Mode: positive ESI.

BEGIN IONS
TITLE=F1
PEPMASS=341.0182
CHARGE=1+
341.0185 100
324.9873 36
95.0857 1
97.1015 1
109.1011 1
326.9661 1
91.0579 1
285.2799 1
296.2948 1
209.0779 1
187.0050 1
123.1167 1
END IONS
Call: Ranked ion formulas (unconfirmed): C10H15O9P2+, score 0.49. tR 1531 s.

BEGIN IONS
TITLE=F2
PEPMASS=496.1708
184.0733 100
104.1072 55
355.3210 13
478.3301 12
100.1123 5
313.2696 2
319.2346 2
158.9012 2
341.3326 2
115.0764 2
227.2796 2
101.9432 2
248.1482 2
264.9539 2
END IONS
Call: Ranked ion formulas (unconfirmed): C25H26N3O8+, score 0.09. Small ions: 104.1072 C5H14NO+, 100.1123 C6H14N+. tR 1534 s.

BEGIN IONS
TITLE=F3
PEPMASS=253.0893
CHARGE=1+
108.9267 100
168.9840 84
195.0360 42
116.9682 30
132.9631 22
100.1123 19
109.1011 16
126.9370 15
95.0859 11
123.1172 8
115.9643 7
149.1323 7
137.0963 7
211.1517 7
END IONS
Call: Small ions: 149.1323 C11H17+, 137.0963 C9H13O+, 123.1172 C9H15+, 109.1011 C8H13+, 95.0859 C7H11+. tR 1536 s.

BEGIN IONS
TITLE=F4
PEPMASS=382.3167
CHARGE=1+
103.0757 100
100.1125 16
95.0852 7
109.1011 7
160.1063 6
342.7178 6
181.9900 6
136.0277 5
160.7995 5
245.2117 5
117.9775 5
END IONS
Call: Small ions: 109.1011 C8H13+, 103.0757 C5H11O2+, 100.1125 C6H14N+, 95.0852 C7H11+. tR 1553 s.

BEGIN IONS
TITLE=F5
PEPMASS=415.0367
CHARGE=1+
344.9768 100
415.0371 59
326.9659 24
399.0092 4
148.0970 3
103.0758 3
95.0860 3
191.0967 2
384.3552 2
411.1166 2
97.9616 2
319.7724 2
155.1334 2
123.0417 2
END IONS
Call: Reads as inorganic or metal-containing ion. Estimated probability 0.80. tR 1605 s.

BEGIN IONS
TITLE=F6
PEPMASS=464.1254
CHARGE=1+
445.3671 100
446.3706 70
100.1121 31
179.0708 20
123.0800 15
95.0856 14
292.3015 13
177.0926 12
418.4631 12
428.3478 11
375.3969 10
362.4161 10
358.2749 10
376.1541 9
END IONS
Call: Small ions: 100.1121 C6H14N+, 95.0856 C7H11+. tR 1627 s.

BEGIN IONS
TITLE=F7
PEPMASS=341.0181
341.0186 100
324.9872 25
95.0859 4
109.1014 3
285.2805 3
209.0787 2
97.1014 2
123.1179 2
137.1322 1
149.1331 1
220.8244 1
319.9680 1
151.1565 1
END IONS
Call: Ranked ion formulas (unconfirmed): C10H15O9P2+, score 0.28. Small ions: 137.1322 C10H17+, 109.1014 C8H13+, 97.1014 C7H13+, 95.0859 C7H11+. tR 1638 s.

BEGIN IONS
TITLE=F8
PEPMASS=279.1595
149.0236 100 C8H5O3+ (loss of C8H18O)
261.2212 20
95.0861 13 C7H11+ (loss of C9H12O4)
109.1014 12 C8H13+ (loss of C8H10O4)
137.0965 11 C9H13O+ (loss of C7H10O3)
123.1165 10 C9H15+ (loss of C7H8O4)
149.1325 9 C11H17+ (loss of C5H6O4)
121.1012 7 C9H13+ (loss of C7H10O4)
181.1230 7 C11H17O2+ (loss of C5H6O2)
135.1168 7 C10H15+ (loss of C6H8O4)
97.0643 6 C6H9O+ (loss of C10H14O3)
151.1487 6 C11H19+ (loss of C5H4O4)
159.1170 6 C12H15+ (loss of C4H8O4)
123.0813 6 C8H11O+ (loss of C8H12O3)
END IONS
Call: C16H23O4+; most likely C16H22O4 as [M+H]+. No structure assigned. Estimated probability 0.92. tR 1665 s.
Chance of each structure for C16H22O4 [M+H]+: Dibutyl phthalate, CCCCOC(=O)c1ccccc1C(=O)OCCCC: 0.30 | Diisobutyl phthalate, CC(C)COC(=O)c1ccccc1C(=O)OCC(C)C: 0.07 | MEHP, CCCCC(CC)COC(=O)c1ccccc1C(=O)O: 0.05 | something else: 0.58

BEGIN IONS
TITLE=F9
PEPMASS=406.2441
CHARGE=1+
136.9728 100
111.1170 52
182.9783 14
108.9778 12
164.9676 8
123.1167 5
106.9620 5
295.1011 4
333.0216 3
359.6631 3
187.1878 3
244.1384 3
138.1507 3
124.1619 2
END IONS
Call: Ranked ion formulas (unconfirmed): C20H40NO3S2+, score 0.37. Small ions: 111.1170 C8H15+. tR 1666 s.

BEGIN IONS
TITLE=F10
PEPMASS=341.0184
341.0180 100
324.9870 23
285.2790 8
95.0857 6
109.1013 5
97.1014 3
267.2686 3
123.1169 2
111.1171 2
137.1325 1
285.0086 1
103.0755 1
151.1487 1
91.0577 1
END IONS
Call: Small ions: 137.1325 C10H17+, 123.1169 C9H15+, 111.1171 C8H15+, 109.1013 C8H13+, 97.1014 C7H13+, 95.0857 C7H11+. tR 1716 s.

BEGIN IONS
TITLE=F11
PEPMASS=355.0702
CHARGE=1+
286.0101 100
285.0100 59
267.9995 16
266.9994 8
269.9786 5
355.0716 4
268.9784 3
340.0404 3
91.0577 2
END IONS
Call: Reads as siloxane background ion. A better scan would help confirm this. Estimated probability 0.93. tR 1725 s.

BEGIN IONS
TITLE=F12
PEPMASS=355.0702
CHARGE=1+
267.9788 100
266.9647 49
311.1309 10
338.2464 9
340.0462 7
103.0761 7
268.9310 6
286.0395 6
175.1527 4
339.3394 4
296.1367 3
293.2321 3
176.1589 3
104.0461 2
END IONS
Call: Reads as siloxane background ion. A better scan would help confirm this. Estimated probability 0.93. tR 1726 s.

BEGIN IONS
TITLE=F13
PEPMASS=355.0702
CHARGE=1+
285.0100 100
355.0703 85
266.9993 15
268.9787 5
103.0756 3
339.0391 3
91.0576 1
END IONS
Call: Reads as siloxane background ion. Estimated probability 0.95. tR 1736 s.

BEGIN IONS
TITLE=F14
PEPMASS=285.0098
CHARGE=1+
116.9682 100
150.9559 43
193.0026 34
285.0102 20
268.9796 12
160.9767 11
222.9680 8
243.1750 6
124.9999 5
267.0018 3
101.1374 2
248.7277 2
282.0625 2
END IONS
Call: Reads as inorganic or metal-containing ion. Estimated probability 0.80. tR 1737 s.

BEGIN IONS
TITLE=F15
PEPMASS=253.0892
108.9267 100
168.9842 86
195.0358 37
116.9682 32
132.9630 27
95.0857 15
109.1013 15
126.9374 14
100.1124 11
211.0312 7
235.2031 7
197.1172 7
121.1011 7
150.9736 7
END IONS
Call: Small ions: 121.1011 C9H13+, 109.1013 C8H13+, 95.0857 C7H11+. tR 1757 s.

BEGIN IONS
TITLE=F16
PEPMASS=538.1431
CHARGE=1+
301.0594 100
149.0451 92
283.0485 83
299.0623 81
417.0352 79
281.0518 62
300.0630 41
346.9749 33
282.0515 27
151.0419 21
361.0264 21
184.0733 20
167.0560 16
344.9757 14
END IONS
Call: Not annotated. tR 1761 s.

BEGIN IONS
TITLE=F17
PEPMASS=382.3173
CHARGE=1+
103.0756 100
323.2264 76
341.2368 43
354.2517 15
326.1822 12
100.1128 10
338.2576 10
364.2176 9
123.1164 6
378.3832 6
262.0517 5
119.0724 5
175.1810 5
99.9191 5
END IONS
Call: Small ions: 123.1164 C9H15+, 103.0756 C5H11O2+, 100.1128 C6H14N+. tR 1787 s.

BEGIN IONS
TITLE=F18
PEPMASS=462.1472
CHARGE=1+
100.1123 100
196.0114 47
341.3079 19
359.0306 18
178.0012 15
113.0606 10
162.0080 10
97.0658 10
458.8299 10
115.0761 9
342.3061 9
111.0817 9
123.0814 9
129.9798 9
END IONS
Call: Small ions: 123.0814 C8H11O+, 115.0761 C6H11O2+, 113.0606 C6H9O2+, 100.1123 C6H14N+. tR 1791 s.

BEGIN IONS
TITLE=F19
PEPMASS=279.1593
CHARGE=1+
149.0233 100 C8H5O3+ (loss of C8H18O)
201.0463 42
219.0573 34
95.0858 24 C7H11+ (loss of C9H12O4)
123.1167 17 C9H15+ (loss of C7H8O4)
109.1019 17 C8H13+ (loss of C8H10O4)
121.1011 15 C9H13+ (loss of C7H10O4)
261.2218 14
137.0962 11 C9H13O+ (loss of C7H10O3)
159.1160 9
123.0810 9 C8H11O+ (loss of C8H12O3)
93.0699 9 C7H9+ (loss of C9H14O4)
97.0648 9 C6H9O+ (loss of C10H14O3)
161.1332 8 C12H17+ (loss of C4H6O4)
END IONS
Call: C16H23O4+; most likely C16H22O4 as [M+H]+. No structure assigned. Estimated probability 0.97. tR 1806 s.
Chance of each structure for C16H22O4 [M+H]+: Dibutyl phthalate, CCCCOC(=O)c1ccccc1C(=O)OCCCC: 0.30 | Diisobutyl phthalate, CC(C)COC(=O)c1ccccc1C(=O)OCC(C)C: 0.07 | something else: 0.63

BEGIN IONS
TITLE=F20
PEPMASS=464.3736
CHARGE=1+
100.1122 100 C6H14N+
198.0076 36
97.0645 28 C6H9O+
123.0808 28 C8H11O+
171.1391 27 C10H19O2+
99.0442 21 C5H7O2+
359.1025 18
161.8569 16
109.0645 15 C7H9O+
268.2634 15 C17H34NO+ (loss of C11H16O3)
112.8768 14
158.0009 14
144.1797 13
216.2589 13
END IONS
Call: Best ion formula, uncertain: C28H50NO4+. Estimated probability 0.76. tR 1807 s.

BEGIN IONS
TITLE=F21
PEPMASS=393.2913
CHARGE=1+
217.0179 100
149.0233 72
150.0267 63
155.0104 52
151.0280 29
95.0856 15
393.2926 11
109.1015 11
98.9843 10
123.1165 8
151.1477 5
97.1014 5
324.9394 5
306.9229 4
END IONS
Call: Small ions: 151.1477 C11H19+, 123.1165 C9H15+, 109.1015 C8H13+, 97.1014 C7H13+, 95.0856 C7H11+. tR 1812 s.

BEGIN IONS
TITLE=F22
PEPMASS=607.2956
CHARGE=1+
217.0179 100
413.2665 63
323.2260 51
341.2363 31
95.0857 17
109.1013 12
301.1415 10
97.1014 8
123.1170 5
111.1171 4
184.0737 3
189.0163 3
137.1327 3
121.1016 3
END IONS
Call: Small ions: 123.1170 C9H15+, 109.1013 C8H13+, 97.1014 C7H13+, 95.0857 C7H11+. tR 1814 s.

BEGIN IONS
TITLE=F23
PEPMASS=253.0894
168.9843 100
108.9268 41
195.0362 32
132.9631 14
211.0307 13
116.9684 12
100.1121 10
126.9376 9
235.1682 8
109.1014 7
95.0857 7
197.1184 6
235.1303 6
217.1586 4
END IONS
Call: Small ions: 109.1014 C8H13+, 95.0857 C7H11+. tR 1822 s.

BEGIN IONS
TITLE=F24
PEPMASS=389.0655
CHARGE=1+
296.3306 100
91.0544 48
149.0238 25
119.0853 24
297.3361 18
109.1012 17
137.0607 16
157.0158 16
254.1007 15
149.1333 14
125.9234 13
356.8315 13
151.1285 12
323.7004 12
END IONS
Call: Small ions: 149.1333 C11H17+, 137.0607 C8H9O2+, 119.0853 C9H11+, 109.1012 C8H13+, 91.0544 C7H7+. tR 1840 s.

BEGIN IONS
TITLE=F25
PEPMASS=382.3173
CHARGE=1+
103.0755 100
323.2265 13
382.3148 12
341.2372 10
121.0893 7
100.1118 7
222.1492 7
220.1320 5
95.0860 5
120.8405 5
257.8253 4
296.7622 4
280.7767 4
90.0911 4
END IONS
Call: Small ions: 103.0755 C5H11O2+, 100.1118 C6H14N+. tR 1853 s.

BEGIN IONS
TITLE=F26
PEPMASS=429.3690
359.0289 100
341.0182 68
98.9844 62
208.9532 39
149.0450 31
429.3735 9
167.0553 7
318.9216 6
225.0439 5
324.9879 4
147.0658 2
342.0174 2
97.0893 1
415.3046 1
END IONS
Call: Reads as siloxane background ion. Estimated probability 0.95. tR 1860 s.

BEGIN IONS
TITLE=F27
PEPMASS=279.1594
149.0234 100 C8H5O3+ (loss of C8H18O)
261.2207 17
95.0859 16 C7H11+ (loss of C9H12O4)
109.1011 11 C8H13+ (loss of C8H10O4)
121.1018 10 C9H13+ (loss of C7H10O4)
149.1329 9 C11H17+ (loss of C5H6O4)
261.1776 7
243.2091 6
END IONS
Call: C16H23O4+; most likely C16H22O4 as [M+H]+. No structure assigned. Estimated probability 0.95. tR 1868 s.
Chance of each structure for C16H22O4 [M+H]+: Dibutyl phthalate, CCCCOC(=O)c1ccccc1C(=O)OCCCC: 0.30 | Diisobutyl phthalate, CC(C)COC(=O)c1ccccc1C(=O)OCC(C)C: 0.07 | MEHP, CCCCC(CC)COC(=O)c1ccccc1C(=O)O: 0.05 | something else: 0.58

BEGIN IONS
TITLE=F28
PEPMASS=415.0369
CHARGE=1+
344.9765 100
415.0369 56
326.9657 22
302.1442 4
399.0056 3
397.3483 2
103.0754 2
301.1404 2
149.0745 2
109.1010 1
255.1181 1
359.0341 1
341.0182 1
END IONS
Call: Reads as inorganic or metal-containing ion. Estimated probability 0.80. tR 1889 s.

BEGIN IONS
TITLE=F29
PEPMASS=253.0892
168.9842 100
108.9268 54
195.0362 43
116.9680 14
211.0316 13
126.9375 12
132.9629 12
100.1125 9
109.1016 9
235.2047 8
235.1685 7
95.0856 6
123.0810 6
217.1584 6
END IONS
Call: Small ions: 123.0810 C8H11O+, 109.1016 C8H13+, 95.0856 C7H11+. tR 1893 s.

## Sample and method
Organism: Mus musculus
Acquired on: LTQ Orbitrap Velos Pro
Study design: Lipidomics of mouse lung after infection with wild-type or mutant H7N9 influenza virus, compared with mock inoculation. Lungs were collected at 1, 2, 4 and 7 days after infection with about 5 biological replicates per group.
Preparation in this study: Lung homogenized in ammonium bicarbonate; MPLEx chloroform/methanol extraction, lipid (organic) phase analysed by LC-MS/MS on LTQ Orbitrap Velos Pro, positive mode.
Sample metadata: material: lung; time: 2 days; method: lipidomics LC-MS/MS positive mode, LTQ Orbitrap Velos Pro
Study: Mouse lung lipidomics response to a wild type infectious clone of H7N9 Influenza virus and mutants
Keywords: omics, lipidomics, H7N9
MassIVE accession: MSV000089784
